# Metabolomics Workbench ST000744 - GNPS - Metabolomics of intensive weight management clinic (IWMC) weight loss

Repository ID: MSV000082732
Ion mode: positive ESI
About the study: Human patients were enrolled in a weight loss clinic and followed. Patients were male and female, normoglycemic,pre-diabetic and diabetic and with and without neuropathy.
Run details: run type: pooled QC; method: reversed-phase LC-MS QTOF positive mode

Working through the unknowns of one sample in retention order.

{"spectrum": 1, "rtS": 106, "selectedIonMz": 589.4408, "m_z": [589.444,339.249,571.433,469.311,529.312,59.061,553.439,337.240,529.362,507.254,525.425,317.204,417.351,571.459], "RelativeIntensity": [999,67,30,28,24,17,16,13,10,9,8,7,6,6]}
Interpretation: Mass differences fit CH2O2 + H2O to 525.425. Low-mass fragments fit 59.061 C2H7N2+.

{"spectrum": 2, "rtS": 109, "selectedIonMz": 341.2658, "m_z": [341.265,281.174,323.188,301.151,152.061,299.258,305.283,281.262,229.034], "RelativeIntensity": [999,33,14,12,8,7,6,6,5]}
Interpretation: The ion is C18H38NaO4+. Another ion of the same compound would help confirm this.

{"spectrum": 3, "rtS": 110, "selectedIonMz": 541.4478, "m_z": [523.435,505.428,219.175,541.456,506.428,281.246,524.434,483.378,504.330,263.235,457.197,469.404,459.422,488.421,317.261,184.069,487.425,377.376,189.161,345.268,524.308,225.182,193.151,104.104,488.393,317.271,299.258,470.436], "RelativeIntensity": [999,518,471,423,349,324,275,216,176,168,133,120,108,105,100,93,91,71,71,68,63,52,51,51,51,49,46,45], "label": ["C32H59O5+","C32H57O4+","C15H23O+","","","C18H33O2+","","","","","","C32H53O2+","C31H55O2+","C32H56O3+•","","","","C26H49O+","","","","","","","","","C18H35O3+",""]}
Interpretation: Ion C32H61O6+, likely [M+H]+ of C32H60O6; structure open. This scan alone may not settle the call. (p = 0.74)

{"spectrum": 4, "rtS": 113, "selectedIonMz": 495.4048, "m_z": [495.405,477.394,441.377,459.386,431.390,417.382,393.377,477.166,335.259,435.390,407.317,345.287,375.354,263.247,423.367,477.224,317.236,317.251,303.232,435.176,295.265,215.149,333.280,442.351,239.208,85.028,319.269,435.155], "RelativeIntensity": [999,497,270,216,52,48,47,39,38,37,32,25,24,20,20,19,19,19,18,18,18,18,18,17,16,16,16,15], "label": ["precursor","C30H53O4+","","C30H51O3+","C29H51O2+","","","","C21H35O3+","","C25H43O4+","","","","","","","","","","","","","","","","",""]}
Interpretation: Ion C30H55O5+, likely [M+H]+ of C30H54O5; structure open. This scan alone may not settle the call. (p = 0.73)

{"spectrum": 5, "rtS": 113, "selectedIonMz": 521.4219, "m_z": [521.423,503.410,401.196,467.389,485.398,504.261,465.190,391.354,184.074,405.370,462.252,259.014,383.294,504.315,314.125,461.308,237.189,461.188,477.228,504.350,465.160,461.212,213.053,461.233,361.309,271.187,461.253,409.176], "RelativeIntensity": [999,673,259,170,154,86,64,61,53,45,43,41,41,32,31,31,30,29,28,25,24,24,23,22,21,21,21,19], "label": ["precursor","C32H55O4+","","C32H51O2+","C32H53O3+","","","","","C27H49O2+","","","","","","","","","","","","","","","","","",""]}
Interpretation: Best ion formula, uncertain: C32H57O5+. (p = 0.60).
Structure candidates for C32H56O5 [M+H]+, most likely first: CCCCCCCCOC(=O)CCC(C)C1CCC2C3C(O)CC4CC(O)CCC4(C)C3CC(O)C12C, p=0.38; CC(C)CCCCCOC(=O)CCC(C)C1CCC2C3C(O)CC4CC(O)CCC4(C)C3CC(O)C12C, p=0.04; not listed, p=0.58

{"spectrum": 6, "rtS": 113, "selectedIonMz": 558.4705, "m_z": [281.247,317.269,523.436,558.470,541.446,505.428,299.258,263.237,245.228,417.303,207.174,225.186,189.160,127.111,261.209,487.422,469.402,253.249,541.309,151.112,540.318,175.152,413.194,165.132,179.140,487.404,221.226,459.413], "RelativeIntensity": [999,583,579,460,324,266,248,166,111,73,70,68,54,40,39,37,35,33,30,26,26,25,25,23,23,23,23,22], "label": ["C18H33O2+","C18H37O4+","C32H59O5+","precursor","C32H61O6+","C32H57O4+","C18H35O3+","C18H31O+","","","C14H23O+","C14H25O2+","","C8H15O+","","","","","","","","","","","","","",""]}
Interpretation: Best ion formula, uncertain: C32H64NO6+. (p = 0.89)

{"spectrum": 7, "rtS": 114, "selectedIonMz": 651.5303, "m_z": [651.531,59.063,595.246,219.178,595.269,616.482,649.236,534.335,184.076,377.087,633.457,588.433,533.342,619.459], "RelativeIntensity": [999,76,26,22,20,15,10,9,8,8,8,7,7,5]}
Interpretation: The ion is C38H71N2O6+. Another ion of the same compound would help confirm this.

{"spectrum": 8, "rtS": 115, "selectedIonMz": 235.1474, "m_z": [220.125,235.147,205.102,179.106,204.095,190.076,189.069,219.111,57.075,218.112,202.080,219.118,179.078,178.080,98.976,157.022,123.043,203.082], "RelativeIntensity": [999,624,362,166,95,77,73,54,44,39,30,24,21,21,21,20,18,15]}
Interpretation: Candidate ion formulas, none certain: C18H19+ 0.75.

{"spectrum": 9, "rtS": 116, "selectedIonMz": 579.2963, "m_z": [301.140,579.294,355.218,561.478,59.063,561.413,279.243,561.504,577.649,521.347], "RelativeIntensity": [999,324,31,24,21,15,15,14,13,11], "label": ["C16H22NaO4+","precursor","","","","","","","",""]}
Interpretation: Best ion formula, uncertain: C32H44NaO8+. This scan alone may not settle the call. (p = 0.72)

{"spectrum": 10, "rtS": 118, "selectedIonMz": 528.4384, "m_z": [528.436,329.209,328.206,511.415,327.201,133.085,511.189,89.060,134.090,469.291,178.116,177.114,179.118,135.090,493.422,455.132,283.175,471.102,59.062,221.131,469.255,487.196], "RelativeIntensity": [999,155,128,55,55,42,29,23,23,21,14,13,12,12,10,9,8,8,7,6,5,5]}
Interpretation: Best ion formula, uncertain: C27H60NO8+. What was isolated is the M+2 isotope of that ion.

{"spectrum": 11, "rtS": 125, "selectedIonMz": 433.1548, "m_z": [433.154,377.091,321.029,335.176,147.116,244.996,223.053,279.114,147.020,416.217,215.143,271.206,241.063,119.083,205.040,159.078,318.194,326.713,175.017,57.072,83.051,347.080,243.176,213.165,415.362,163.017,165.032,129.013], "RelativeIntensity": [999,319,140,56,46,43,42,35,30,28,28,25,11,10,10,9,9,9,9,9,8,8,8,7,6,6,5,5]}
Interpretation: Mass differences fit C4H8 to 377.091, H3PO4 to 335.176. Low-mass fragments fit 147.116 C11H15+. Candidate ion formulas, none certain: C24H27NaO4P+ 0.09.

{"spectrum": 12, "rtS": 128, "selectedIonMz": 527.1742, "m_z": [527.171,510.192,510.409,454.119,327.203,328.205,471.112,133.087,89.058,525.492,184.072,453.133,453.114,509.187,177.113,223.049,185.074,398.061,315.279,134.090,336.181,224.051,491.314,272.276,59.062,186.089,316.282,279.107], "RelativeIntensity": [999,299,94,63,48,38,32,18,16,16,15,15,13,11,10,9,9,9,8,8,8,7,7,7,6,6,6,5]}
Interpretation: Best ion formula, uncertain: C23H38KO7P2+. Another ion of the same compound would help confirm this.

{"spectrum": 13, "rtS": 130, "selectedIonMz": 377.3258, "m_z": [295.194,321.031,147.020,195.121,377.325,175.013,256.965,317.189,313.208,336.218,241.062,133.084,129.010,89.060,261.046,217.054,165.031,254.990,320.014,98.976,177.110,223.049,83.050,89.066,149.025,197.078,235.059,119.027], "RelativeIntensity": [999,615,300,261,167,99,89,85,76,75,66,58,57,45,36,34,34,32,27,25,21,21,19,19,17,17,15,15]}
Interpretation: Best ion formula, uncertain: C21H45O5+. This scan alone may not settle the call.

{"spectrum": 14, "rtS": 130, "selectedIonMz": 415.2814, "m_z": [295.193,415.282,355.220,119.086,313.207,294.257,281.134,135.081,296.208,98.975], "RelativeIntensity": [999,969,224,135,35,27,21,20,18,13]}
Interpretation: The ion is C21H44KO5+. Another ion of the same compound would help confirm this.

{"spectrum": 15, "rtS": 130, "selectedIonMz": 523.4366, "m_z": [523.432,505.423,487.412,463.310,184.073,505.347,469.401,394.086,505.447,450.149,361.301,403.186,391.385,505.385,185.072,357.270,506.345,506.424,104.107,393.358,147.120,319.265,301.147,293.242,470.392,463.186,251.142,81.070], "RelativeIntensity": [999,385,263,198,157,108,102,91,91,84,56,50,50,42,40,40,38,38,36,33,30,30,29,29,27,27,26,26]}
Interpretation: Mass differences fit H2O to 505.423. Low-mass fragments fit 104.107 C5H14NO+, 81.070 C6H9+.
